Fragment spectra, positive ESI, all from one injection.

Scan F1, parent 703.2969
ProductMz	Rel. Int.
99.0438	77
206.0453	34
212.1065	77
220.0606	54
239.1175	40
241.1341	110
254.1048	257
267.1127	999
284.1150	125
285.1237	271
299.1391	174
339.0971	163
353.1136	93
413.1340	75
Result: Small ions: 99.0438 C5H7O2+. Candidate ion formulas, none certain: C37H43N4O10+ (score 0.16, explains 92%). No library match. Observed at 16.2 min.

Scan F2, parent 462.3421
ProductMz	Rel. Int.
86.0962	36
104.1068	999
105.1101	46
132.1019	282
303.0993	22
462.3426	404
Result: Tentatively LDGCC 14:0, CCCCCCCCCCCCCC(=O)OCC(O)COC(OCC[N+](C)(C)C)C(=O)[O-] or a related isomer (C24H47NO7, [M+H]+). Confidence 0.63. Observed at 16.2 min.
Peaks:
  462.3426 C24H48NO7+ (precursor)
  132.1019 C6H14NO2+
  104.1068 C5H14NO+
Candidates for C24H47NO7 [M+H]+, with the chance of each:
  LDGCC 14:0, CCCCCCCCCCCCCC(=O)OCC(O)COC(OCC[N+](C)(C)C)C(=O)[O-]: 63%
  something else: 37%

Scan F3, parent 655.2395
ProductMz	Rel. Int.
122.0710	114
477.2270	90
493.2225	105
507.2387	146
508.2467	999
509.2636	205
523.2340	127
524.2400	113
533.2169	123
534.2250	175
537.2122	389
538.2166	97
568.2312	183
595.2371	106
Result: Tentative composition C35H35N4O9+. Another ion of the same compound would help confirm this. Confidence 0.55. Observed at 16.4 min.
Peaks:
  524.2400 C31H32N4O4+•
  523.2340 C31H31N4O4+
  122.0710 C6H8N3+

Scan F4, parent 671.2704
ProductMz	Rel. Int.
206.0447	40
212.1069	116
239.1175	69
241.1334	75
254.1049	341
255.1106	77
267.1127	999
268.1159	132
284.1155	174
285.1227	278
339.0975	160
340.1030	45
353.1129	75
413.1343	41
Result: Tentative composition C36H39N4O9+. Confidence 0.58. Observed at 16.5 min.
Peaks:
  413.1343 C21H21N2O7+
  353.1129 C19H17N2O5+
  339.0975 C18H15N2O5+
  285.1227 C16H17N2O3+
  284.1155 C16H16N2O3+•
  267.1127 C16H15N2O2+
  254.1049 C15H14N2O2+•
  241.1334 C15H17N2O+
  239.1175 C15H15N2O+
  212.1069 C14H14NO+

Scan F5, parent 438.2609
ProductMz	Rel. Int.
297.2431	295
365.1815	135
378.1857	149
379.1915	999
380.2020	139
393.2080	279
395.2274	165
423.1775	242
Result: Ion formula C20H41NO7P+; adduct and structure open. A better scan would help confirm this. Observed at 16.6 min.

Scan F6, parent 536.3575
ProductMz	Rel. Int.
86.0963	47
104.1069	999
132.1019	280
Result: Candidate ion formulas, none certain: C30H50NO7+ (score 0.86, explains 89%). Assuming C30H50NO7+: assigned ions: 132.1019 C6H14NO2+, 104.1069 C5H14NO+, 86.0963 C5H12N+. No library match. Observed at 16.6 min.

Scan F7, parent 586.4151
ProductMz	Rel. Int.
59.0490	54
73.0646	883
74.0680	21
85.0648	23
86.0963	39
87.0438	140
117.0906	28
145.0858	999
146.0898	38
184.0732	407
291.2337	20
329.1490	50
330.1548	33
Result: Small ions: 145.0858 C7H13O3+, 87.0438 C4H7O2+, 73.0646 C4H9O+, 59.0490 C3H7O+. Formula: undetermined. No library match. Observed at 16.9 min.

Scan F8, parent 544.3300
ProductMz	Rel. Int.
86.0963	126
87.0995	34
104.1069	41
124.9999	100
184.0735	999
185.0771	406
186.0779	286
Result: Tentative composition C28H49NO7P+. The selected precursor is its M+2 isotope peak. Confidence 0.56. Observed at 17.0 min.

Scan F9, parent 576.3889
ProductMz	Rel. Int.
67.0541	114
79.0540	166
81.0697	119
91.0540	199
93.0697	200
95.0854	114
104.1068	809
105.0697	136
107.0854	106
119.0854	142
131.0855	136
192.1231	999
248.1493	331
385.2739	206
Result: Tentative composition C33H54NO7+. Confidence 0.82. Observed at 17.1 min.
Peaks:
  385.2739 C25H37O3+
  248.1493 C11H22NO5+
  192.1231 C8H18NO4+
  131.0855 C10H11+
  119.0854 C9H11+
  107.0854 C8H11+
  105.0697 C8H9+
  104.1068 C5H14NO+
  95.0854 C7H11+
  93.0697 C7H9+
  91.0540 C7H7+
  81.0697 C6H9+
  79.0540 C6H7+
  67.0541 C5H7+

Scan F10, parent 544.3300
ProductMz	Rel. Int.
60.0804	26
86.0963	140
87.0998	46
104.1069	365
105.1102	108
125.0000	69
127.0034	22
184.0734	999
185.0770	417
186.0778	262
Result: A weak lead: LPC 20:5, C28H48NO7P, [M+H]+. The selected precursor is its M+2 isotope peak. Confidence 0.67. Observed at 17.2 min.

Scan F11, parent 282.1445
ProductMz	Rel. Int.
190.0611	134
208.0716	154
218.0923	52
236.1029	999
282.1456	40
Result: Tentatively CCOC(=O)C(=CNc1cc(C)nn1C)C(=O)OCC (C13H19N3O4, [M+H]+). Confidence 0.52. Observed at 17.3 min.
Peaks:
  282.1456 C13H20N3O4+ (precursor)
  236.1029 C11H14N3O3+ (loss of C2H6O)
  218.0923 C11H12N3O2+ (loss of C2H8O2)
  208.0716 C9H10N3O3+ (loss of C4H10O)
Candidates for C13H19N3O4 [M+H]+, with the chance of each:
  CCOC(=O)C(=CNc1cc(C)nn1C)C(=O)OCC: 52%
  CCOC(=O)C(=CNc1ccnn1CC)C(=O)OCC: 6%
  CCOC(=O)Nc1cc(NC(=O)OCC)c(C)nc1C: 5%
  something else: 37%

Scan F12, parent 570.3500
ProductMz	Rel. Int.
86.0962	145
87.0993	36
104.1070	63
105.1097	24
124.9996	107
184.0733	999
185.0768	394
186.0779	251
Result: Small ions: 104.1070 C5H14NO+, 86.0962 C5H12N+. Formula: undetermined. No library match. Observed at 17.7 min.

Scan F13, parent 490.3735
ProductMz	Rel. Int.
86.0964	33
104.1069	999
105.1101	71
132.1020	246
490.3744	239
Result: [M+H]+ of C26H51NO7; probably LDGCC 16:0, CCCCCCCCCCCCCCCC(=O)OCC(O)COC(OCC[N+](C)(C)C)C(=O)[O-] or a near isomer. Confidence 0.84. Observed at 17.8 min.
Peaks:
  490.3744 C26H52NO7+ (precursor)
  132.1020 C6H14NO2+
  104.1069 C5H14NO+
Candidates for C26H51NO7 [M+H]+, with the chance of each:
  LDGCC 16:0, CCCCCCCCCCCCCCCC(=O)OCC(O)COC(OCC[N+](C)(C)C)C(=O)[O-]: 84%
  something else: 16%

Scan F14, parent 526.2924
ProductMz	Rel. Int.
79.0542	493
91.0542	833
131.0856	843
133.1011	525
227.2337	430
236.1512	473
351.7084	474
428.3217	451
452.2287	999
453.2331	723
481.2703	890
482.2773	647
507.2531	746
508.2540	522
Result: Tentative composition C27H45NO7P+. A better scan would help confirm this. Observed at 17.8 min.

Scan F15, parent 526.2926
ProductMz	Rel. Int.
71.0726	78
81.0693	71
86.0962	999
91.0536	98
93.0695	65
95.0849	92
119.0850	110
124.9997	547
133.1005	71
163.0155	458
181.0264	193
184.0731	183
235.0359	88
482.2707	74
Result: Tentative composition C27H45NO7P+. Likely class: Glycerophospholipids. Confidence 0.78. Observed at 17.9 min.
Peaks:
  235.0359 C8H12O6P+
  184.0731 C5H15NO4P+
  181.0264 C5H10O5P+
  163.0155 C5H8O4P+
  133.1005 C10H13+
  124.9997 C2H6O4P+
  119.0850 C9H11+
  95.0849 C7H11+
  93.0695 C7H9+
  91.0536 C7H7+
  86.0962 C5H12N+
  81.0693 C6H9+

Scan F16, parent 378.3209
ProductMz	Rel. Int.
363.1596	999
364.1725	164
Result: Tentative composition C20H44NO5+. A better scan would help confirm this. Observed at 18.0 min.

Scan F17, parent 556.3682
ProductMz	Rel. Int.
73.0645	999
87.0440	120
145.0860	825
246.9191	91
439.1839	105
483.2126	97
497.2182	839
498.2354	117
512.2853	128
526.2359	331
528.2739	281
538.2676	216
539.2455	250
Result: Tentative composition C26H54NO11+. A better scan would help confirm this. Observed at 18.0 min.

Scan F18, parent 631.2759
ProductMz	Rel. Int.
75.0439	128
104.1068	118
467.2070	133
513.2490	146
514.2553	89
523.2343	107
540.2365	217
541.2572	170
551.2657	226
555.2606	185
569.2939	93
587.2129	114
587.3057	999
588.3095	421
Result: Small ions: 104.1068 C5H14NO+, 75.0439 C3H7O2+. Formula: undetermined. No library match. Observed at 18.2 min.

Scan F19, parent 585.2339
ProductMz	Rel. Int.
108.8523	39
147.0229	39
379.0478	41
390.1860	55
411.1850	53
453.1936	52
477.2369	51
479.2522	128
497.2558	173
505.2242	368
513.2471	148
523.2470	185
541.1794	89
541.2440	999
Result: Ion C32H33N4O7+, likely [M+H]+ of C32H32N4O7; structure open. A better scan would help confirm this. Confidence 0.78. Observed at 18.4 min.
Peaks:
  541.2440 C31H33N4O5+ (loss of CO2)
  505.2242 C31H29N4O3+ (loss of CH4O4)
  497.2558 C30H33N4O3+ (loss of C2O4)
  411.1850 C30H23N2+
  390.1860 C28H24NO+

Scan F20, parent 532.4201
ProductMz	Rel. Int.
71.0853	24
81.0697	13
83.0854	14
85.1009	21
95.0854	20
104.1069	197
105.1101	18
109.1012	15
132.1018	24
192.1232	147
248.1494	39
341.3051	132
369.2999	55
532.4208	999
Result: Tentative composition C29H58NO7+. This spectrum alone may not be enough to confirm it. Confidence 0.58. Observed at 18.4 min.
Peaks:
  532.4208 C29H58NO7+ (precursor)
  369.2999 C22H41O4+
  341.3051 C21H41O3+
  248.1494 C11H22NO5+
  192.1232 C8H18NO4+
  109.1012 C8H13+
  95.0854 C7H11+
  85.1009 C6H13+
  83.0854 C6H11+
  81.0697 C6H9+
  71.0853 C5H11+

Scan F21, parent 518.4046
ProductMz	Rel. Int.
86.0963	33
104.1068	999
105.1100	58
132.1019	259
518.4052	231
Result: Tentatively LDGCC 18:0, CCCCCCCCCCCCCCCCCC(=O)OCC(O)COC(OCC[N+](C)(C)C)C(=O)[O-] or a related isomer (C28H55NO7, [M+H]+). Confidence 0.63. Observed at 18.6 min.
Peaks:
  518.4052 C28H56NO7+ (precursor)
  132.1019 C6H14NO2+
  104.1068 C5H14NO+
Candidates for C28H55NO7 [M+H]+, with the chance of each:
  LDGCC 18:0, CCCCCCCCCCCCCCCCCC(=O)OCC(O)COC(OCC[N+](C)(C)C)C(=O)[O-]: 63%
  something else: 37%

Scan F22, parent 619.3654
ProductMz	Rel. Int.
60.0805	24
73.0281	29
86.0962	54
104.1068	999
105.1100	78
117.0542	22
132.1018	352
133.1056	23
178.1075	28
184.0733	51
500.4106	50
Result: Tentative composition C29H56NaO12+. Another ion of the same compound would help confirm this. Much of the strong signal is not assigned to this ion. Observed at 18.7 min.

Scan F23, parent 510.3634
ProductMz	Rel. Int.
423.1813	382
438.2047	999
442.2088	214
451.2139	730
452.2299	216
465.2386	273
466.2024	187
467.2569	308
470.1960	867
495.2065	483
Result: Tentative composition C25H52NO9+. A better scan would help confirm this. Much of the strong signal is not assigned to this ion. Observed at 18.7 min.

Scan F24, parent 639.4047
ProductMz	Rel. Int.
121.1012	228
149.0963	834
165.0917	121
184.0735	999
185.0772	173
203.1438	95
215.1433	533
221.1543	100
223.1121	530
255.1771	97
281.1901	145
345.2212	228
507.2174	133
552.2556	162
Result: Small ions: 149.0963 C10H13O+, 121.1012 C9H13+. Formula: undetermined. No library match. Observed at 19.0 min.

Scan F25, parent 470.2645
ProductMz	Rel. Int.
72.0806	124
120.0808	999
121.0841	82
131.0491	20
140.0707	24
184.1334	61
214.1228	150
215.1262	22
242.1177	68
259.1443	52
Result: Tentative composition C26H36N3O5+. Confidence 0.69. Observed at 19.0 min.
Peaks:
  259.1443 C15H19N2O2+
  242.1177 C15H16NO2+
  214.1228 C14H16NO+
  184.1334 C10H18NO2+
  120.0808 C8H10N+
  72.0806 C4H10N+

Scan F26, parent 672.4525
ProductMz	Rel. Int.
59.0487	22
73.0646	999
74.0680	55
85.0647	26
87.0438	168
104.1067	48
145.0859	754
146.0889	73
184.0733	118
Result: Ion C32H66NO13+, likely [M+NH4]+ of C32H62O13; structure open. Confidence 0.88. Observed at 19.1 min.
Peaks:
  184.0733 C9H12O4+•
  145.0859 C7H13O3+
  87.0438 C4H7O2+
  73.0646 C4H9O+

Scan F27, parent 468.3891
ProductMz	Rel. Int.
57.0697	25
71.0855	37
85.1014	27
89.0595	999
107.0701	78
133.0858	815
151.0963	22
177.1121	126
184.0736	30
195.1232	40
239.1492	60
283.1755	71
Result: Ion C24H54NO7+, likely [M+NH4]+ of C24H50O7; structure open. Likely class: Organooxygen compounds. Confidence 0.83. Observed at 19.1 min.
Peaks:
  283.1755 C12H27O7+
  239.1492 C10H23O6+
  195.1232 C8H19O5+
  107.0701 C4H11O3+
Candidates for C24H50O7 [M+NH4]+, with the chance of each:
  Hexaethylene glycol monododecyl ether, CCCCCCCCCCCCOCCOCCOCCOCCOCCOCCO: 38%
  CCCCCCCCCCC(C)OCCOCCOCCOCCOCCOCCO (in silico): 5%
  something else: 57%

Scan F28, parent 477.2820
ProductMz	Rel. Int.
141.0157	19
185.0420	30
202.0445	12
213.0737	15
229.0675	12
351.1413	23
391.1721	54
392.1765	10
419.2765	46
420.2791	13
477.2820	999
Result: Ion C25H42NaO7+, likely [M+Na]+ of C25H42O7; structure open. Likely class: Benzene and substituted derivatives. Confidence 0.88. Observed at 19.5 min.
Peaks:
  477.2820 C25H42NaO7+ (precursor)
  419.2765 C23H40NaO5+ (loss of C2H2O2)
  391.1721 C19H28NaO7+ (loss of C6H14)
  351.1413 C16H24NaO7+
  229.0675 C8H14NaO6+
  213.0737 C8H14NaO5+
  185.0420 C6H10NaO5+
  141.0157 C4H6NaO4+

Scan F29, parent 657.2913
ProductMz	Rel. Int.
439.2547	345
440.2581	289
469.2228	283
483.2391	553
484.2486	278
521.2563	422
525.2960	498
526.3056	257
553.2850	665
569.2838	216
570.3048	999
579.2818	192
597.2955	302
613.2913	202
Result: Formula: undetermined. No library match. Observed at 19.5 min.

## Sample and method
Source given for the study: environmental samples
Mass spectrometer: Q Exactive
Preparation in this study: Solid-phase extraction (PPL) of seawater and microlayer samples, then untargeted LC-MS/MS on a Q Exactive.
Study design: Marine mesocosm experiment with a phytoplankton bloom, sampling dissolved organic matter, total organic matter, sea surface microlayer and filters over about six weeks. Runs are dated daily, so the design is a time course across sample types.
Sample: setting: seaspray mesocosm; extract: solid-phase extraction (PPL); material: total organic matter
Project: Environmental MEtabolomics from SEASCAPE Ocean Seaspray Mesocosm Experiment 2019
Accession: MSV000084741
